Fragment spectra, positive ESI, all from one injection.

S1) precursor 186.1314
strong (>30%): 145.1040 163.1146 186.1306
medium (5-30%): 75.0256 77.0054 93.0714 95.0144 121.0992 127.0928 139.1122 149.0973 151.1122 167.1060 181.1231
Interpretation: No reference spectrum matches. No formula scored well. RT 2.6 min.

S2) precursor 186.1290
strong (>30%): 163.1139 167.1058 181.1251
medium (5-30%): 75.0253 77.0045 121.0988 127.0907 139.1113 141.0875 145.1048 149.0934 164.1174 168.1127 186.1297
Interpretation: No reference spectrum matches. No formula scored well. RT 2.6 min.

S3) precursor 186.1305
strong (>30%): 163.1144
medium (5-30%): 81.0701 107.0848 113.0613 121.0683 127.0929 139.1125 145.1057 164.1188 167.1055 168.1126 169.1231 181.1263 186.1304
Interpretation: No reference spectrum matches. No formula scored well. Fragments with one fitting formula: 81.0701 C6H9+. RT 2.7 min.

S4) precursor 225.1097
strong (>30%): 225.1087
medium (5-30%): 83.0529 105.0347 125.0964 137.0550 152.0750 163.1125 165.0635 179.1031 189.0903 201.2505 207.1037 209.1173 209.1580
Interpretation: Tentative composition C10H18NaO4+. The call may need more than this one scan. RT 2.7 min.

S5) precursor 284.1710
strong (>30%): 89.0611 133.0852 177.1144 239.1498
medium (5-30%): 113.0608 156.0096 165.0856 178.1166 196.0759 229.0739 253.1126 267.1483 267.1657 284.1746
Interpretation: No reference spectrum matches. No formula scored well. Neutral losses: CH3NO to 239.1498. RT 2.7 min.

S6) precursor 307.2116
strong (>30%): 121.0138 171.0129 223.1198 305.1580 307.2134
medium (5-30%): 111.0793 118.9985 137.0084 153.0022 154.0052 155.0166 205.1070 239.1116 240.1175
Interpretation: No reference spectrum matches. No formula scored well. RT 2.7 min.

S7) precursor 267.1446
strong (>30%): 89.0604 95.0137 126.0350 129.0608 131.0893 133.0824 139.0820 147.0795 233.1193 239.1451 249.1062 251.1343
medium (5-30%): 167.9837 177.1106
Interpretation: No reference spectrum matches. No formula scored well. Fragments with one fitting formula: 89.0604 C4H9O2+. Commonly read as 89.0604 (polyethylene glycol unit), though other structures fit. RT 2.7 min.

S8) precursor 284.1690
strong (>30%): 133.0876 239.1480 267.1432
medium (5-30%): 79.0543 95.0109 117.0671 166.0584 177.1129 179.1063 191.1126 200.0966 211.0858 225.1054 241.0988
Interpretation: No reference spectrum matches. Tentative formulas, best first: C11H26NO7+ (30% of fragment height). Neutral losses: NH3 to 267.1432, CH3NO to 239.1480. Fragments with one fitting formula: 79.0543 C6H7+. RT 2.7 min.

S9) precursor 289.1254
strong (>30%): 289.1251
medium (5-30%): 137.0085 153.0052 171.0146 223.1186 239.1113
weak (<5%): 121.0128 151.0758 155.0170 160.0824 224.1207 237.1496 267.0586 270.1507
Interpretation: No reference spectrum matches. No formula scored well. Neutral losses: C5H7NO3 to 160.0824. Fragments with one fitting formula: 151.0758 C9H11O2+. RT 2.7 min.

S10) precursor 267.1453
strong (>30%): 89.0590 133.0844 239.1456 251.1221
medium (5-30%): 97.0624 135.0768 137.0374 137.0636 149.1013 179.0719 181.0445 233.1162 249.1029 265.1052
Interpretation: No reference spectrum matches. No formula scored well. Fragments with one fitting formula: 89.0590 C4H9O2+. Commonly read as 89.0590 (polyethylene glycol unit), though other structures fit. RT 2.7 min.

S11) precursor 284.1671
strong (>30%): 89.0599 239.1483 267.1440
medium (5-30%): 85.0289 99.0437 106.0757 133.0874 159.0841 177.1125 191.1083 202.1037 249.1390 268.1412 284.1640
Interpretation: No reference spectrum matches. No formula scored well. Fragments with one fitting formula: 89.0599 C4H9O2+, 85.0289 C4H5O2+. Commonly read as 89.0599 (polyethylene glycol unit), though other structures fit. RT 2.8 min.

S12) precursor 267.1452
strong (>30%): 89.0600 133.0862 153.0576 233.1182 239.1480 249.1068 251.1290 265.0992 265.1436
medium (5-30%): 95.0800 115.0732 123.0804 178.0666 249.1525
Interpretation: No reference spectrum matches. No formula scored well. Fragments with one fitting formula: 133.0862 C6H13O3+, 89.0600 C4H9O2+. Commonly read as 133.0862 (polyethylene glycol unit), 89.0600 (polyethylene glycol unit), though other structures fit. RT 2.8 min.

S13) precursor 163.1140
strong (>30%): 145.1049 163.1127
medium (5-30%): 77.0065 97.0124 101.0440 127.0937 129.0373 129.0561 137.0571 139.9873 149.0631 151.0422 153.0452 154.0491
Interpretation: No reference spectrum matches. No formula scored well. Neutral losses: 2 H2O to 127.0937. RT 2.8 min.

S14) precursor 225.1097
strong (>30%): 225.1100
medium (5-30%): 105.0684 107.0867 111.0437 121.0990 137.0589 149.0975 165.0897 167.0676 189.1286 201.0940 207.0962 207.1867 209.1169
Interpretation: Tentative composition C10H18NaO4+. RT 2.8 min.

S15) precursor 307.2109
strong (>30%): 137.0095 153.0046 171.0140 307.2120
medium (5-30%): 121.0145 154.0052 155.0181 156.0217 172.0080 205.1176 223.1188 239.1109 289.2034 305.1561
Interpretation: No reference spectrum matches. No formula scored well. RT 2.8 min.

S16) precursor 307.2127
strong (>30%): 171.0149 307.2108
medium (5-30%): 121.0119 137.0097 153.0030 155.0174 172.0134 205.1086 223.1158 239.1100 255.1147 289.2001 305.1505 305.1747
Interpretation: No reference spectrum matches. No formula scored well. RT 2.8 min.

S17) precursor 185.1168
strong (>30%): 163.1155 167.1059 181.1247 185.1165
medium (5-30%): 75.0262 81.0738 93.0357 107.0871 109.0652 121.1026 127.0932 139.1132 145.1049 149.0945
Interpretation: Tentative composition C10H17O3+. The call may need more than this one scan. Much of the strong signal is not assigned to this ion. RT 2.8 min.

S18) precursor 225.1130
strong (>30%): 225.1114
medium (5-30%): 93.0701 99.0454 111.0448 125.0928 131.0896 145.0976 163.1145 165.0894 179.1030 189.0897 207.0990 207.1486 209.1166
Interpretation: Tentative composition C12H17O4+. A better scan would help confirm this. RT 2.8 min.

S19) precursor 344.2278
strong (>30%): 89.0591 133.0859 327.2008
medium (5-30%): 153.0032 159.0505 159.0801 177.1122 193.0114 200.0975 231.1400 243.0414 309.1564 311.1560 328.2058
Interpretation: [M+NH4]+ of C14H30O8; a weak lead is heptaethylene glycol, OCCOCCOCCOCCOCCOCCOCCO or something close to it. Another ion of the same compound would help confirm this. Estimated probability 0.55. RT 2.8 min.

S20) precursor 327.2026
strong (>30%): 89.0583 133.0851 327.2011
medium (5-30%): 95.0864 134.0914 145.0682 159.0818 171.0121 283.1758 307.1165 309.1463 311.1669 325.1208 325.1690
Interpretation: Ion formula C14H31O8+; adduct and structure open. A better scan would help confirm this. RT 2.8 min.

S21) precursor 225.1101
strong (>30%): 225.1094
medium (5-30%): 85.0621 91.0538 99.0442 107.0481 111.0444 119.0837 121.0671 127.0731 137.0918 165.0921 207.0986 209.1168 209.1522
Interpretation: Tentative composition C10H18NaO4+. The call may need more than this one scan. RT 2.9 min.

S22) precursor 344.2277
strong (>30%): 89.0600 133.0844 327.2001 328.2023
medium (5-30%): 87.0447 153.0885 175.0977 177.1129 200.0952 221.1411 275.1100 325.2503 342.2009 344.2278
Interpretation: Tentatively heptaethylene glycol, OCCOCCOCCOCCOCCOCCOCCO (C14H30O8, [M+NH4]+). Estimated probability 0.62. RT 2.9 min.
Structure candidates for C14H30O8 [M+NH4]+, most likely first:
- heptaethylene glycol, OCCOCCOCCOCCOCCOCCOCCO, p=62%
- not listed, p=38%

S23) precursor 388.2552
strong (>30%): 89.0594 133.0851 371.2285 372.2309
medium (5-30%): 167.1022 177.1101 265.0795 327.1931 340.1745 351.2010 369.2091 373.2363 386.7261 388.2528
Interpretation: Likely Octaethylene glycol, OCCOCCOCCOCCOCCOCCOCCOCCO (C16H34O9, [M+NH4]+). A better scan would help confirm this. Estimated probability 0.80. RT 2.9 min.
Structure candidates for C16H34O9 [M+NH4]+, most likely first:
- Octaethylene glycol, OCCOCCOCCOCCOCCOCCOCCOCCO, p=80%
- not listed, p=20%

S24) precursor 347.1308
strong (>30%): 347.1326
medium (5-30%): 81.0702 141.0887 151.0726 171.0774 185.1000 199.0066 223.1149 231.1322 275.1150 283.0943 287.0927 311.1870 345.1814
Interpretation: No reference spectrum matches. No formula scored well. Fragments with one fitting formula: 81.0702 C6H9+. RT 2.9 min.

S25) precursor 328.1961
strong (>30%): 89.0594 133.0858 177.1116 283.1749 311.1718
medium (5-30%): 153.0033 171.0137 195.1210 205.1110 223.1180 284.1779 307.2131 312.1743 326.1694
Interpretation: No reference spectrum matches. No formula scored well. Neutral losses: CH3NO to 283.1749. Fragments with one fitting formula: 89.0594 C4H9O2+. Commonly read as 89.0594 (polyethylene glycol unit), though other structures fit. RT 3.0 min.

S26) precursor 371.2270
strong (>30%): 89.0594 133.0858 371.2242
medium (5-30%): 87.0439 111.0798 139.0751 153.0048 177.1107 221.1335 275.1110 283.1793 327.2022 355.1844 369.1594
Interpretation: Tentative composition C16H35O9+. A better scan would help confirm this. Estimated probability 0.87. RT 3.0 min.

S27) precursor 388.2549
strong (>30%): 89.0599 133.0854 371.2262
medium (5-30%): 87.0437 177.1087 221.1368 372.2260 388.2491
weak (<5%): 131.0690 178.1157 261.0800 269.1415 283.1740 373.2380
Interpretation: Tentative composition C16H38NO9+. The call may need more than this one scan. Estimated probability 0.56. RT 3.0 min.
Structure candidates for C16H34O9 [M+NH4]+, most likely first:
- Octaethylene glycol, OCCOCCOCCOCCOCCOCCOCCOCCO, p=29%
- not listed, p=71%

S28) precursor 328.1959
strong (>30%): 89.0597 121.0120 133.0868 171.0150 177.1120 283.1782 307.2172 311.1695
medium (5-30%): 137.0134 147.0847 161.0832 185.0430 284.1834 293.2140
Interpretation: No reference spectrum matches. No formula scored well. Neutral losses: NH3 to 311.1695. Fragments with one fitting formula: 89.0597 C4H9O2+. Commonly read as 89.0597 (polyethylene glycol unit), though other structures fit. RT 3.0 min.

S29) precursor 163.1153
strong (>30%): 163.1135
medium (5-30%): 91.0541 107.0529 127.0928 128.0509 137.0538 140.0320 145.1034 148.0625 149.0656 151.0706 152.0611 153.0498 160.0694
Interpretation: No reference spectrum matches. No formula scored well. Neutral losses: H2O to 145.1034, 2 H2O to 127.0928, C4H8 to 107.0529. RT 3.0 min.

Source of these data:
Instrument: maXis
Study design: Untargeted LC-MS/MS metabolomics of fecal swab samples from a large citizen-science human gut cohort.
Sample: run type: blank
Data set: AmericanGut3K dataset
